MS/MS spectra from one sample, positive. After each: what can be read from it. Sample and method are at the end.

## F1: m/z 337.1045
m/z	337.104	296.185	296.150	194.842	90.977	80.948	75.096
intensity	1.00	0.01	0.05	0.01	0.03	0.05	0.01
Best ion formula, uncertain: C18H18NaO5+. A better scan would help confirm this. RT 126 s.

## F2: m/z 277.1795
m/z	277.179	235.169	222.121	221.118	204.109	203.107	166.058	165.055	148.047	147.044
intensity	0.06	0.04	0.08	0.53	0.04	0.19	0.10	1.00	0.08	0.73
[M+H]+ of C17H24O3; a weak lead is 3,5-Di-tert-butyl-4-hydroxycinnamic acid, (E)-, CC(C)(C)c1cc(C=CC(=O)O)cc(C(C)(C)C)c1O or something close to it. Class: Cinnamic acids and derivatives. RT 126 s.
Fragment ions: 147.044 C9H7O2+; 165.055 C9H9O3+; 203.107 C13H15O2+ loss of C4H10O; 221.118 C13H17O3+ loss of C4H8; 235.169 C15H23O2+ loss of C2H2O; 277.179 C17H25O3+ (precursor)
Chance of each structure for C17H24O3 [M+H]+: 3,5-Di-tert-butyl-4-hydroxycinnamic acid, (E)-, CC(C)(C)c1cc(C=CC(=O)O)cc(C(C)(C)C)c1O 0.40; 6,8-ditert-butyl-2-hydroxy-2,3-dihydrochromen-4-one, CC(C)(C)c1cc2c(c(C(C)(C)C)c1)OC(O)CC2=O 0.04; none of these 0.56

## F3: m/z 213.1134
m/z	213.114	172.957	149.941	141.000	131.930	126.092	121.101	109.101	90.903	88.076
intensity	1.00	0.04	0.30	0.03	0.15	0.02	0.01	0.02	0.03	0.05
Reads as inorganic or metal-containing ion. RT 128 s.

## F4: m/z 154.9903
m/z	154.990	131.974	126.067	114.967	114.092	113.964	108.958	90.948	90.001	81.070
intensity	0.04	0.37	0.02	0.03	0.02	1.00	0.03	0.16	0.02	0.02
Reads as inorganic or metal-containing ion. RT 128 s.

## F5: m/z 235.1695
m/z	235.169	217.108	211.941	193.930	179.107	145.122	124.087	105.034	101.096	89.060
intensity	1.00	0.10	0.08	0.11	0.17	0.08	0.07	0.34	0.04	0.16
Ion C15H23O2+, likely [M+H]+ of C15H22O2; structure open. RT 128 s.
Fragment ions: 101.096 C6H13O+; 105.034 C7H5O+; 145.122 C8H17O2+ loss of C7H6; 179.107 C11H15O2+ loss of C4H8; 235.169 C15H23O2+ (precursor)
Chance of each structure for C15H22O2 [M+H]+: 3,5-Ditert-butyl-4-hydroxybenzaldehyde, CC(C)(C)c1cc(C=O)cc(C(C)(C)C)c1O 0.09; 3,5-Di-tert-butylsalicylaldehyde, CC(C)(C)c1cc(C=O)c(O)c(C(C)(C)C)c1 0.04; none of these 0.87

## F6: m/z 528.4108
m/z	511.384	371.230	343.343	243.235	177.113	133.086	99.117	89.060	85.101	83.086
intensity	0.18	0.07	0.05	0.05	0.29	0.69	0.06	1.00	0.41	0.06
[M+NH4]+ of C26H54O9; a weak lead is CCCCCCCCCCOCCOCCOCCOCCOCCOCCOCCOCCO or something close to it. Class: Organooxygen compounds. RT 129 s.
Fragment ions: 83.086 C6H11+; 85.101 C6H13+; 89.060 C4H9O2+; 99.117 C7H15+; 133.086 C6H13O3+; 177.113 C8H17O4+; 371.230 C16H35O9+; 511.384 C26H55O9+ loss of NH3
Chance of each structure for C26H54O9 [M+NH4]+: CCCCCCCCCCOCCOCCOCCOCCOCCOCCOCCOCCO 0.68; none of these 0.32

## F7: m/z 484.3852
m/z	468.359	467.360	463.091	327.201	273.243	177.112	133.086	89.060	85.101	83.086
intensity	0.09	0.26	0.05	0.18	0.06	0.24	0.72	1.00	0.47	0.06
[M+NH4]+ of C24H50O8; a weak lead is CCCCCCCCCCOCCOCCOCCOCCOCCOCCOCCO or something close to it. Class: Organooxygen compounds. RT 129 s.
Fragment ions: 83.086 C6H11+; 85.101 C6H13+; 89.060 C4H9O2+; 133.086 C6H13O3+; 177.112 C8H17O4+; 327.201 C14H31O8+; 467.360 C24H51O8+ loss of NH3
Chance of each structure for C24H50O8 [M+NH4]+: CCCCCCCCCCOCCOCCOCCOCCOCCOCCOCCO 0.64; none of these 0.36

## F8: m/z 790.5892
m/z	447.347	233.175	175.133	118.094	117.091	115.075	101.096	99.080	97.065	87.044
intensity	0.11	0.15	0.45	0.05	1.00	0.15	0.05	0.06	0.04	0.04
[M+NH4]+ of C39H80O14; a weak lead is CC(O)COC(C)COC(C)COC(C)COC(C)COC(C)COC(C)COC(C)COC(C)COC(C)COC(C)COC(C)COC(C)CO or something close to it. Class: Organooxygen compounds. RT 131 s.
Fragment ions: 99.080 C6H11O+; 101.096 C6H13O+; 115.075 C6H11O2+; 117.091 C6H13O2+; 175.133 C9H19O3+; 233.175 C12H25O4+
Chance of each structure for C39H80O14 [M+NH4]+: CC(O)COC(C)COC(C)COC(C)COC(C)COC(C)COC(C)COC(C)COC(C)COC(C)COC(C)COC(C)COC(C)CO 0.44; none of these 0.56

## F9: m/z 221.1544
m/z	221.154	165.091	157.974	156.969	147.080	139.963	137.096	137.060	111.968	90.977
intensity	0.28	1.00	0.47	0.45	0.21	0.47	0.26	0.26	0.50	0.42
Ion C14H21O2+, likely [M+H]+ of C14H20O2; structure open. RT 132 s.

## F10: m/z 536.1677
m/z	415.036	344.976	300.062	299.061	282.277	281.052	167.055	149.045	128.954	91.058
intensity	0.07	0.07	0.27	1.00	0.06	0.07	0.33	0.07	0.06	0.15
Reads as siloxane background ion. RT 132 s.

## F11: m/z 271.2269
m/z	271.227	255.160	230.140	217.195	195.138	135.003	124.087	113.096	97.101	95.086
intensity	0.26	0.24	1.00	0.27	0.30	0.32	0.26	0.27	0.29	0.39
Best ion formula, uncertain: C16H31O3+. RT 135 s.
Fragment ions: 95.086 C7H11+; 97.101 C7H13+; 113.096 C7H13O+; 217.195 C16H25+ loss of 3 H2O; 271.227 C16H31O3+ (precursor)

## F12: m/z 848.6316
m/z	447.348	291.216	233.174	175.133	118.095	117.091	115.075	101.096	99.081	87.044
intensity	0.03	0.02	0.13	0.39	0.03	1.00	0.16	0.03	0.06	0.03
[M+NH4]+ of C42H86O15; a weak lead is CC(O)COC(C)COC(C)COC(C)COC(C)COC(C)COC(C)COC(C)COC(C)COC(C)COC(C)COC(C)COC(C)COC(C)CO or something close to it. RT 135 s.
Fragment ions: 99.081 C6H11O+; 115.075 C6H11O2+; 117.091 C6H13O2+; 175.133 C9H19O3+; 233.174 C12H25O4+
Chance of each structure for C42H86O15 [M+NH4]+: CC(O)COC(C)COC(C)COC(C)COC(C)COC(C)COC(C)COC(C)COC(C)COC(C)COC(C)COC(C)COC(C)COC(C)CO 0.46; none of these 0.54

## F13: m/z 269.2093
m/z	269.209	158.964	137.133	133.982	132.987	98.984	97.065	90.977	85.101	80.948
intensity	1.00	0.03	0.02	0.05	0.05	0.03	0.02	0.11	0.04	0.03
Reads as inorganic or metal-containing ion. RT 135 s.

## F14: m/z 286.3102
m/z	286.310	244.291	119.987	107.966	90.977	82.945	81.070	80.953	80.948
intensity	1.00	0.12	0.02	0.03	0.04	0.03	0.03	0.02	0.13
Best ion formula, uncertain: C18H40NO+. A better scan would help confirm this. RT 136 s.

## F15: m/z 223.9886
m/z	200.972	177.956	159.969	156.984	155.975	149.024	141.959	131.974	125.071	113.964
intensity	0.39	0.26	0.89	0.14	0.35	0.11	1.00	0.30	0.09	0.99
Reads as inorganic or metal-containing ion. RT 137 s.

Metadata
Instrument: Q Exactive
Study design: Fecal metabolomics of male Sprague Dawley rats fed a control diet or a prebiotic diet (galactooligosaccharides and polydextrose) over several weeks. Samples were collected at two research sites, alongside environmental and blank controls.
Sample: run type: blank
Project: ONR RatStudy
